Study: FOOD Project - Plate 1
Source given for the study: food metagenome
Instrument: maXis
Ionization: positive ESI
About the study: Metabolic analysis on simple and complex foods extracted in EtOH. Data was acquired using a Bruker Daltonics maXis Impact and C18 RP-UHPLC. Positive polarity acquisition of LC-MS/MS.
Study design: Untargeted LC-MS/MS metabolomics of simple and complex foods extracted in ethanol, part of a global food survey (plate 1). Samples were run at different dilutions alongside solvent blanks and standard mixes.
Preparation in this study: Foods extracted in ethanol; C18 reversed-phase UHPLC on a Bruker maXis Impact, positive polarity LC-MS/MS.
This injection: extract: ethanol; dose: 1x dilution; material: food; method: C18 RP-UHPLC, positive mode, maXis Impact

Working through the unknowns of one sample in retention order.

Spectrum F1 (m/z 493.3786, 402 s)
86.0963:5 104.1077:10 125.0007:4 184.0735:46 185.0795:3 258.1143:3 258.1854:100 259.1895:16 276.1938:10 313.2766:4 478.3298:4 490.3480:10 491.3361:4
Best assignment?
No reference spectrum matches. Formula: undetermined. By mass alone: 104.1077 C5H14NO+, 86.0963 C5H12N+.

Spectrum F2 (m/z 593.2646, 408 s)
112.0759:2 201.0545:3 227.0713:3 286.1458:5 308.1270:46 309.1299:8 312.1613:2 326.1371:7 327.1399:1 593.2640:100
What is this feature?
Tentative composition C34H38N2NaO6+. Class: Benzodioxoles.
Fragment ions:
112.0759 C6H10NO+
201.0545 C12H9O3+
227.0713 C14H11O3+
286.1458 C17H20NO3+
312.1613 C19H22NO3+
326.1371 C17H21NNaO4+
593.2640 C34H38N2NaO6+ precursor

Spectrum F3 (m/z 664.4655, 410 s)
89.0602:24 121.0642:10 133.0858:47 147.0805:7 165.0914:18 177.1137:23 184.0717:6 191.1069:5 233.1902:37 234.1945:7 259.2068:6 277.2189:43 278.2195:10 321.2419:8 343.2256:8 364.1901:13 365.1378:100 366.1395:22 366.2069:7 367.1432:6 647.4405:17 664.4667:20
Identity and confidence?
Tentative composition C34H66NO11+.
Fragment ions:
89.0602 C4H9O2+
121.0642 C8H9O+
133.0858 C6H13O3+
147.0805 C10H11O+
165.0914 C10H13O2+
177.1137 C8H17O4+
191.1069 C12H15O2+
233.1902 C16H25O+
259.2068 C18H27O+
321.2419 C20H33O3+
343.2256 C22H31O3+
364.1901 C23H26NO3+
647.4405 C34H63O11+ loss of NH3
664.4667 C34H66NO11+ precursor

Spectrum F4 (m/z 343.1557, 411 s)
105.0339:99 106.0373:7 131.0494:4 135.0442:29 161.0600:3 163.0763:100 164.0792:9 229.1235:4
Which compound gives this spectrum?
Tentatively Di(propylene glycol) dibenzoate, CC(COCC(C)OC(=O)c1ccccc1)OC(=O)c1ccccc1 (C20H22O5, [M+H]+). Class: Benzene and substituted derivatives.
Fragment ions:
105.0339 C7H5O+
135.0442 C8H7O2+
163.0763 C10H11O2+
Candidates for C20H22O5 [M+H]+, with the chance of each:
Di(propylene glycol) dibenzoate, CC(COCC(C)OC(=O)c1ccccc1)OC(=O)c1ccccc1, p=59%
2-(2-benzoyloxypropoxy)propyl benzoate, CC(COC(=O)c1ccccc1)OCC(C)OC(=O)c1ccccc1, p=11%
3-(3-benzoyloxypropoxy)propyl benzoate, O=C(OCCCOCCCOC(=O)c1ccccc1)c1ccccc1, p=10%
2-(1-benzoyloxypropan-2-yloxy)propyl benzoate, CC(COC(=O)c1ccccc1)OC(C)COC(=O)c1ccccc1, p=9%
none of these, p=11%

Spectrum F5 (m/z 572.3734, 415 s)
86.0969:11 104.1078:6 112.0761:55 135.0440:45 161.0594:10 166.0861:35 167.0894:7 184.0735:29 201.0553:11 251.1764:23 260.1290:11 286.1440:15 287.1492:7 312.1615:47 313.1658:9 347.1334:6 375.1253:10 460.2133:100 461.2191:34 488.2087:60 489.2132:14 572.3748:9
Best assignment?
Ion formula C30H55NO7P+; adduct and structure open. Class: Glycerophospholipids. This scan alone may not settle the call.
Fragment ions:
86.0969 C5H12N+
104.1078 C5H14NO+
112.0761 C6H10NO+
135.0440 C8H7O2+
161.0594 C10H9O2+
166.0861 C9H12NO2+
184.0735 C5H15NO4P+
201.0553 C12H9O3+
251.1764 C12H28O3P+
260.1290 C15H18NO3+
312.1615 C19H22NO3+
572.3748 C30H55NO7P+ precursor

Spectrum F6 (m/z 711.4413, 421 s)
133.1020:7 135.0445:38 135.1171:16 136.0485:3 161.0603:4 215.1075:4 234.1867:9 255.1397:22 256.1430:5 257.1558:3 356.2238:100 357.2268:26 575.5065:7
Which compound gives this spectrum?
The ion at 356.2238 would be the monomer if this is a proton-bound dimer. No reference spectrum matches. Formula: undetermined. By mass alone: 135.1171 C10H15+, 133.1020 C10H13+.

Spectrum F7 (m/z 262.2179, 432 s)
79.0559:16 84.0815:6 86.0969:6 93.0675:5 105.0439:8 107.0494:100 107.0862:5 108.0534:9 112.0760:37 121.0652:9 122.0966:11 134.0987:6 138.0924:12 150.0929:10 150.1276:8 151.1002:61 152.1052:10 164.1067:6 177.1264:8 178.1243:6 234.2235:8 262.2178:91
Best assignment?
A weak lead: FA 12:3 amide of piperidine, C17H27NO, [M+H]+.
Fragment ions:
84.0815 C5H10N+
86.0969 C5H12N+
107.0494 C7H7O+
107.0862 C8H11+
112.0760 C6H10NO+
121.0652 C8H9O+
122.0966 C8H12N+
138.0924 C8H12NO+
150.1276 C10H16N+
151.1002 C9H13NO+•
164.1067 C10H14NO+ loss of C7H14
234.2235 C16H28N+ loss of CO
262.2178 C17H28NO+ precursor

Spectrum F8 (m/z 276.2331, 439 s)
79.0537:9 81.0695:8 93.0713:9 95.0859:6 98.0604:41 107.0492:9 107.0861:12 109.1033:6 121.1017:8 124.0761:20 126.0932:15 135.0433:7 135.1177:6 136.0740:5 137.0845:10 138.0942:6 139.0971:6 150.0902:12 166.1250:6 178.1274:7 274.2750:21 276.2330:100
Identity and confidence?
A weak lead: FA 14:3 amide of pyrrolidine, C18H29NO, [M+H]+.
Fragment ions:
79.0537 C6H7+
81.0695 C6H9+
95.0859 C7H11+
98.0604 C5H8NO+
107.0492 C7H7O+
107.0861 C8H11+
121.1017 C9H13+
124.0761 C7H10NO+
135.1177 C10H15+
137.0845 C8H11NO+•
276.2330 C18H30NO+ precursor

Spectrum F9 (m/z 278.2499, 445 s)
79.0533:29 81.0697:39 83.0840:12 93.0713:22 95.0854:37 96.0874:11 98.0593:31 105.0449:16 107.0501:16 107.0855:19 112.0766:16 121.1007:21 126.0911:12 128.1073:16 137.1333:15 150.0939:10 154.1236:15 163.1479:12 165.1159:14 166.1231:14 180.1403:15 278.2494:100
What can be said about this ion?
A weak lead: FA 14:3 amide of isobutylamine, C18H31NO, [M+H]+.
Fragment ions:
81.0697 C6H9+
95.0854 C7H11+
98.0593 C5H8NO+
107.0501 C7H7O+
107.0855 C8H11+
112.0766 C6H10NO+
121.1007 C9H13+
126.0911 C7H12NO+
128.1073 C7H14NO+
137.1333 C10H17+
154.1236 C9H16NO+
163.1479 C12H19+
165.1159 C10H15NO+•
166.1231 C10H16NO+
278.2494 C18H32NO+ precursor

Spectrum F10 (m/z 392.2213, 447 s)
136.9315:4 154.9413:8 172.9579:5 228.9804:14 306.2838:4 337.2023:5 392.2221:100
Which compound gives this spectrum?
Ion formula C23H31NNaO3+; adduct and structure open. Another ion of the same compound would help confirm this.

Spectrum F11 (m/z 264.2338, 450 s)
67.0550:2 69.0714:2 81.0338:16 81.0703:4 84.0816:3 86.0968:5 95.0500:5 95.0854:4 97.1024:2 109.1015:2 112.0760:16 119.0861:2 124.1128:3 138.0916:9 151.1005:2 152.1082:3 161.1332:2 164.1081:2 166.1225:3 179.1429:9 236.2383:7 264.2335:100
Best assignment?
A weak lead: FA 12:2 amide of piperidine, C17H29NO, [M+H]+.
Fragment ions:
67.0550 C5H7+
81.0338 C5H5O+
81.0703 C6H9+
84.0816 C5H10N+
86.0968 C5H12N+
95.0500 C6H7O+
95.0854 C7H11+
97.1024 C7H13+
109.1015 C8H13+
112.0760 C6H10NO+
119.0861 C9H11+
124.1128 C8H14N+
138.0916 C8H12NO+
151.1005 C9H13NO+•
152.1082 C9H14NO+
161.1332 C12H17+
164.1081 C10H14NO+
166.1225 C10H16NO+ loss of C7H14
179.1429 C12H19O+ loss of C5H11N
236.2383 C16H30N+ loss of CO
264.2335 C17H30NO+ precursor

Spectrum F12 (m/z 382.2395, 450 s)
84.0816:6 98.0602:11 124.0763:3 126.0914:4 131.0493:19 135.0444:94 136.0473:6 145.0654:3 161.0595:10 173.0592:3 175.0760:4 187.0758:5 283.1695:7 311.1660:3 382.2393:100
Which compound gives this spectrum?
[M+H]+ of C24H31NO3; a weak lead is O=C(C=CC=CCCCCCCC=Cc1ccc2c(c1)OCO2)N1CCCC1 or something close to it. Class: Benzodioxoles.
Fragment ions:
84.0816 C5H10N+
98.0602 C5H8NO+
126.0914 C7H12NO+
131.0493 C9H7O+
135.0444 C8H7O2+
161.0595 C10H9O2+
175.0760 C11H11O2+
187.0758 C12H11O2+
283.1695 C19H23O2+ loss of C5H9NO
382.2393 C24H32NO3+ precursor
Candidates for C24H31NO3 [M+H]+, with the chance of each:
O=C(C=CC=CCCCCCCC=Cc1ccc2c(c1)OCO2)N1CCCC1, p=60%
CC(C)CNC(=O)C=CC=CCCCCC=CC=Cc1ccc2c(c1)OCO2 (in silico), p=3%
none of these, p=37%

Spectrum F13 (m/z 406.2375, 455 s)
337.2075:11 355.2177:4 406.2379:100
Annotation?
Ion formula C24H33NNaO3+; adduct and structure open. Another ion of the same compound would help confirm this.

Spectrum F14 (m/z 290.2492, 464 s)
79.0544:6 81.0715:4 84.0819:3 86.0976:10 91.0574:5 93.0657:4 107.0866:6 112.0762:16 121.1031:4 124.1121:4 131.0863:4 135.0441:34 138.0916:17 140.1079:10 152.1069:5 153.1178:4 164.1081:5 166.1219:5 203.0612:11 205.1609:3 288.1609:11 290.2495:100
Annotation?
Ion formula C19H32NO+; adduct and structure open.

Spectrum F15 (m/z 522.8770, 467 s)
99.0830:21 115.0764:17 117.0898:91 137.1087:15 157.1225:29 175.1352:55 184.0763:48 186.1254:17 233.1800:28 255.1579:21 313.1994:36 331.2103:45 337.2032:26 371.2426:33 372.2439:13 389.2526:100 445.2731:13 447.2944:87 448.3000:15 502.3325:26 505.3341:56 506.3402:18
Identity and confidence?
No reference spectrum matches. Formula: undetermined. By mass alone: 137.1087 C8H13N2+, 115.0764 C6H11O2+.
